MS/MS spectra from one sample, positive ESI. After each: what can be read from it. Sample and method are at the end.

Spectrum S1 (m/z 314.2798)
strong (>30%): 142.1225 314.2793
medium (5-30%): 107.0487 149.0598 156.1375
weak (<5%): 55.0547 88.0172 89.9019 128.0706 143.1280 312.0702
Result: Ranked ion formulas (unconfirmed): C17H36N3O2+ (65% of fragment height). If right, neutral C17H35N3O2, [M+H]+. Assuming C17H36N3O2+: main product ions: 156.1375 C9H18NO+, 149.0598 C9H9O2+, 142.1225 C8H16NO+, 128.0706 C6H10NO2+, 107.0487 C7H7O+. tR 3.0 min.

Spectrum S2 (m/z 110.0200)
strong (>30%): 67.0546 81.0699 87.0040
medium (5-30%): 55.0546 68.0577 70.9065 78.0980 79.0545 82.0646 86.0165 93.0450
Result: Probably not a sample metabolite as such: magnesium adduct ion, MgC2H4N3O+. This scan alone may not settle the call. tR 3.1 min.

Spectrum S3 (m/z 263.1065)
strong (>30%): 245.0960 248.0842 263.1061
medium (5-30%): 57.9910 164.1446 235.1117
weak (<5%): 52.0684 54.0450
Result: Ion formula C18H15O2+; adduct and structure open. tR 3.1 min.

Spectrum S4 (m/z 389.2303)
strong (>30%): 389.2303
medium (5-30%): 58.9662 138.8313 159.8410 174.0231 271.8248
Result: Ion formula probably C21H34NaO5+. This scan alone may not settle the call. tR 3.1 min.

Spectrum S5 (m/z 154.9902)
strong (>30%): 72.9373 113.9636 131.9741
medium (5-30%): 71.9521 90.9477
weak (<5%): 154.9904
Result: Likely inorganic or metal-containing ion. tR 3.0 min.

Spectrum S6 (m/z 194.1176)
strong (>30%): 135.0438 [C8H7O2+ (loss of C3H9N)] 194.1174 [precursor]
medium (5-30%): 58.0656 [C3H8N+] 71.9521 111.9682 112.9783 130.9889
weak (<5%): 70.9422 107.0493 [C7H7O+ (loss of C4H9NO)] 112.9670 129.9789 131.8684 136.0474
Result: C11H16NO2+; most likely C11H16NO2 as [M]+. No structure assigned. tR 3.1 min.
Ranked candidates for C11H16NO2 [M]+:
  0.48 (4-carboxyphenyl)methyl-trimethylazanium, C[N+](C)(C)Cc1ccc(C(=O)O)cc1
  0.03 (3-carboxyphenyl)methyl-trimethylazanium, C[N+](C)(C)Cc1cccc(C(=O)O)c1
  0.49 something else

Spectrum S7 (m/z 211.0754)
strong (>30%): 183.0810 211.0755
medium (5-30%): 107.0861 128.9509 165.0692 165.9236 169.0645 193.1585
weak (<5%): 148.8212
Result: Ion formula C14H11O2+; adduct and structure open. tR 3.1 min.

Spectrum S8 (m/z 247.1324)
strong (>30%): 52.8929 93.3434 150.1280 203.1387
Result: Ion formula probably C15H19O3+. Another ion of the same compound would help confirm this. Much of the strong signal is not assigned to this ion. tR 3.0 min.

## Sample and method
Species: Rattus
Mass spectrometer: Q Exactive
Preparation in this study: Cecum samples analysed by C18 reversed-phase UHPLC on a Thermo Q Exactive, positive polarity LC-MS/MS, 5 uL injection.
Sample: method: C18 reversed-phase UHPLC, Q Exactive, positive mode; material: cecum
Dataset: SEED - Rat Cecum
